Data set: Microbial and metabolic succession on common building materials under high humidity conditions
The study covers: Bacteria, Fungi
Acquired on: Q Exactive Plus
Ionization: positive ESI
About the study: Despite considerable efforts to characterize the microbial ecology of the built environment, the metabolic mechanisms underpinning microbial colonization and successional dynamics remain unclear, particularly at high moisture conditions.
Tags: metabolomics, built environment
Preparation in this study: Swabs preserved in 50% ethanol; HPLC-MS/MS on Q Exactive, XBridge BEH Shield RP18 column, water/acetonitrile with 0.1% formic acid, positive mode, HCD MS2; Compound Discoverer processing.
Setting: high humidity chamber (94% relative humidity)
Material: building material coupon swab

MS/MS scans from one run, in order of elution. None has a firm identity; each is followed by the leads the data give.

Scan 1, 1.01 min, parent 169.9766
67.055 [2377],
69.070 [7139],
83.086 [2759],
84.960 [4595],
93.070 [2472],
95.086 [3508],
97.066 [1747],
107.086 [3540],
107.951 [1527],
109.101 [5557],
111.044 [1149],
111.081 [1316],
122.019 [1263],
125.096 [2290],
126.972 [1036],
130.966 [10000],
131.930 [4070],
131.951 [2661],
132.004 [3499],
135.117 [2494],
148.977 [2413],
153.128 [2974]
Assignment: Mass differences fit HNCO to 126.972.

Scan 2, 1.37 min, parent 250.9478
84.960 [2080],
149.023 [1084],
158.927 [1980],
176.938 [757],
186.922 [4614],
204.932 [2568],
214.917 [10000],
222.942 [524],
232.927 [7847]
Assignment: Likely inorganic or metal-containing ion. Confidence 0.80.

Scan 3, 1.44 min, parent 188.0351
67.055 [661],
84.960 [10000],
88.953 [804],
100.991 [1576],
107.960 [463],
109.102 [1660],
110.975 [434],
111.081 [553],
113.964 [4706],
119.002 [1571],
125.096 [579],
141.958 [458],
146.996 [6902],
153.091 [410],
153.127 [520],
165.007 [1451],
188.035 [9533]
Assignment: No confident match or formula.

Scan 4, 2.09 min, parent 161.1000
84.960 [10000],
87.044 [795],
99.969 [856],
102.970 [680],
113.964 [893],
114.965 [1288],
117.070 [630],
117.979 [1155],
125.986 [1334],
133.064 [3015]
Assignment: No confident match or formula.

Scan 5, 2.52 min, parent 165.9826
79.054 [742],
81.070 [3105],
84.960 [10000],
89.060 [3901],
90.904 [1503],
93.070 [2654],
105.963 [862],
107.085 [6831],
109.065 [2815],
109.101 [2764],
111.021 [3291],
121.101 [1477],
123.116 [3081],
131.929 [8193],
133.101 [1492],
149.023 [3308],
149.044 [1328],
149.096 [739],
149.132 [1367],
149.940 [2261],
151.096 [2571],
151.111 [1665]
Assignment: Likely inorganic or metal-containing ion. A better scan would help confirm this. Confidence 0.75.

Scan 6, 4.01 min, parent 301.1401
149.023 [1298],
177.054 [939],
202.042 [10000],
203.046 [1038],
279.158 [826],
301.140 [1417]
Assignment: Ranked ion formulas (unconfirmed): C18H21O4+ (56% of fragment height).

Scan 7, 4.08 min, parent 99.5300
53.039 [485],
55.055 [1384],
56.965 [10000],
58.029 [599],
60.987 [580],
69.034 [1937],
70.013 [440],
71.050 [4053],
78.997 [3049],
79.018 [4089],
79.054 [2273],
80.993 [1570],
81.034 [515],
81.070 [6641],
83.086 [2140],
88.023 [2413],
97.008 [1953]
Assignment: Unassigned.

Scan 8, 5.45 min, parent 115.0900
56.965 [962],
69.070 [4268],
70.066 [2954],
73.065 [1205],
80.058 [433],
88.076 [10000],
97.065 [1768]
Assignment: No confident match or formula.

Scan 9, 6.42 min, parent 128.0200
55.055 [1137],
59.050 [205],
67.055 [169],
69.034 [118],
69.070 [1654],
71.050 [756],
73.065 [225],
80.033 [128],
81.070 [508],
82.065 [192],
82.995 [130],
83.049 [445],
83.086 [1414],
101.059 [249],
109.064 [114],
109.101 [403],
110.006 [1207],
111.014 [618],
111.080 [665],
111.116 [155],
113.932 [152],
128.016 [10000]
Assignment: No annotation.

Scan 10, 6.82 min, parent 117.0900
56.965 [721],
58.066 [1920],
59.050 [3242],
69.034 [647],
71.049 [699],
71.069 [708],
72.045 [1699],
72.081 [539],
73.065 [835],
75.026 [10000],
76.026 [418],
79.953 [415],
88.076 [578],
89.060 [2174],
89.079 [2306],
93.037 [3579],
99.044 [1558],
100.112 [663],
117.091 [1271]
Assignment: C6H13O2+; most likely C6H12O2 as [M+H]+. No structure assigned. Some main peaks are unassigned, so the spectrum may be mixed.

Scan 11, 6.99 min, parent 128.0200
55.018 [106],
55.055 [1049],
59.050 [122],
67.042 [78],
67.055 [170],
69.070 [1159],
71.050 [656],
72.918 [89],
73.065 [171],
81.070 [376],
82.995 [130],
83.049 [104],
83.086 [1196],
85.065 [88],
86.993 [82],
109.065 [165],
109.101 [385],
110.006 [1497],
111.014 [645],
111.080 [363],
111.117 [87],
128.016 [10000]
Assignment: Unknown.

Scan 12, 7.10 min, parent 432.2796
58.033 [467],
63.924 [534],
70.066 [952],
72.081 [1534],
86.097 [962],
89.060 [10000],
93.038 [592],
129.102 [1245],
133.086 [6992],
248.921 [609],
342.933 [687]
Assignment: Best ion formula, uncertain: C18H42NO10+. Confidence 0.78.
Peak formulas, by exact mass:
133.086 C6H13O3+
89.060 C4H9O2+
86.097 C5H12N+
72.081 C4H10N+
70.066 C4H8N+

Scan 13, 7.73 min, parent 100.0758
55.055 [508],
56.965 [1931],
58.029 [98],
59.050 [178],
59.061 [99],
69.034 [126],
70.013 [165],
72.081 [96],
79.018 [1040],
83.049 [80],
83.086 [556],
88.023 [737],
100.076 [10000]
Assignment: Best ion formula, uncertain: C5H10NO+. This spectrum alone may not be enough to confirm it.

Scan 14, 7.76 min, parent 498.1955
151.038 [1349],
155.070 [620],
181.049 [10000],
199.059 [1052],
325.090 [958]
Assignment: Tentatively COc1cc(C(=O)OCC2OC(OCCc3ccc(O)cc3)C(O)C(O)C2O)cc(OC)c1O or a related isomer (C23H28O11, [M+NH4]+). Class: Tannins. Confidence 0.51.
Chance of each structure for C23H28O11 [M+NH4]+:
COc1cc(C(=O)OCC2OC(Oc3cc(C)c(O)cc3C)C(O)C(O)C2O)cc(OC)c1O: 0.07
COc1cc(C(=O)OCC2OC(OCCc3ccc(O)cc3)C(O)C(O)C2O)cc(OC)c1O: 0.03
something else: 0.90
Peak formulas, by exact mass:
325.090 C15H17O8+
199.059 C9H11O5+
181.049 C9H9O4+
155.070 C8H11O3+
151.038 C8H7O3+

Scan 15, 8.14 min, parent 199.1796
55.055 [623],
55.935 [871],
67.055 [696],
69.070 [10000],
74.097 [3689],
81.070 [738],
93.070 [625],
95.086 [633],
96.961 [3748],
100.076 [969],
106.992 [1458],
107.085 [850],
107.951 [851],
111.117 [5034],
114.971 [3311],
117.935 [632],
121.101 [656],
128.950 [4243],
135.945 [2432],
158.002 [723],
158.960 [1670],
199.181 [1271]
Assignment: Best ion formula, uncertain: C11H23N2O+. This spectrum alone may not be enough to confirm it. Confidence 0.64.
Chance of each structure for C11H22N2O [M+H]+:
3-cyclohexyl-1,1-diethylurea, CCN(CC)C(=O)NC1CCCCC1: 0.17
something else: 0.83
Peak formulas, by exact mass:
199.181 C11H23N2O+ (precursor)
121.101 C9H13+ (loss of C2H10N2O)
111.117 C8H15+ (loss of C3H8N2O)
107.085 C8H11+ (loss of C3H12N2O)
100.076 C5H10NO+ (loss of C6H13N)
95.086 C7H11+
93.070 C7H9+
81.070 C6H9+
74.097 C4H12N+
69.070 C5H9+
67.055 C5H7+
55.055 C4H7+

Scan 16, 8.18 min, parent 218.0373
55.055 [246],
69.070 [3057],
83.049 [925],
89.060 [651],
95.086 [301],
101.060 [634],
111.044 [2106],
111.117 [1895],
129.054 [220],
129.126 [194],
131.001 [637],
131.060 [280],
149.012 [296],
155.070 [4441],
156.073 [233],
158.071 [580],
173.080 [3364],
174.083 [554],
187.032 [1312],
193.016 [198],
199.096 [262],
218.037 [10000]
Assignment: Unknown.

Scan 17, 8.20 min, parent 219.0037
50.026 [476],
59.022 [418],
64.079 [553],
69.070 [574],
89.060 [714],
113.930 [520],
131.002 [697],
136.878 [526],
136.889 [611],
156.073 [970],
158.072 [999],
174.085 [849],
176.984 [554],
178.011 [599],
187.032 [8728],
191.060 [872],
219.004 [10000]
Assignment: Unknown.

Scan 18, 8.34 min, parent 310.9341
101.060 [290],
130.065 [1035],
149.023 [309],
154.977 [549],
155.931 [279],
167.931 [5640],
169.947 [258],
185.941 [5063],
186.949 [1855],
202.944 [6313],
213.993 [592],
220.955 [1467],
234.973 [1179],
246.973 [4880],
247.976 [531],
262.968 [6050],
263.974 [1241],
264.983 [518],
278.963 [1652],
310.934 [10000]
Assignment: Likely inorganic or metal-containing ion. Confidence 0.80.

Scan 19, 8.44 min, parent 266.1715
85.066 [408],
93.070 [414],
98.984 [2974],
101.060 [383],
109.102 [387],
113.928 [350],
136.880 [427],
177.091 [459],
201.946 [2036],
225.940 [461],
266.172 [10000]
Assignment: Fragments with one fitting formula: 109.102 C8H13+.

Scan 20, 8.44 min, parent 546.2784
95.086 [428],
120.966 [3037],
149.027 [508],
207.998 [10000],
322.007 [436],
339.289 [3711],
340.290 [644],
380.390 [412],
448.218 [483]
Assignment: Likely the lipid LPS 18:1 (C24H46NO9P, [M+Na]+). Confidence 0.88.
Peak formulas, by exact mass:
207.998 C3H8NNaO6P+
95.086 C7H11+

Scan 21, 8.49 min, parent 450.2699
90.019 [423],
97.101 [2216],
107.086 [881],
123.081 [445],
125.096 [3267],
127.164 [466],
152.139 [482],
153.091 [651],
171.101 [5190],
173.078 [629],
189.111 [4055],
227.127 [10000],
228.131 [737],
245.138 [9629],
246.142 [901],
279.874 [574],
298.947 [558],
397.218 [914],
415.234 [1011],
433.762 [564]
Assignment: Best ion formula, uncertain: C21H40NO9+.
Peak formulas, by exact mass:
415.234 C21H35O8+ (loss of H2O + NH3)
397.218 C21H33O7+ (loss of 2 H2O + NH3)
245.138 C12H21O5+
227.127 C12H19O4+
189.111 C9H17O4+
171.101 C9H15O3+
153.091 C9H13O2+
125.096 C8H13O+
123.081 C8H11O+
107.086 C8H11+
97.101 C7H13+

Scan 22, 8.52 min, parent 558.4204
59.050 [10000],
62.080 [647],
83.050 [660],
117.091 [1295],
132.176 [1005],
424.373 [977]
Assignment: Likely PPG (9), CC(O)COC(C)COC(C)COC(C)COC(C)COC(C)COC(C)COC(C)COC(C)CO (C27H56O10, [M+NH4]+). A better scan would help confirm this. Confidence 0.80.
Chance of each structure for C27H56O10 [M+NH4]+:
PPG (9), CC(O)COC(C)COC(C)COC(C)COC(C)COC(C)COC(C)COC(C)COC(C)CO: 0.80
something else: 0.20
Peak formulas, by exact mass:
117.091 C6H13O2+
83.050 C5H7O+
59.050 C3H7O+
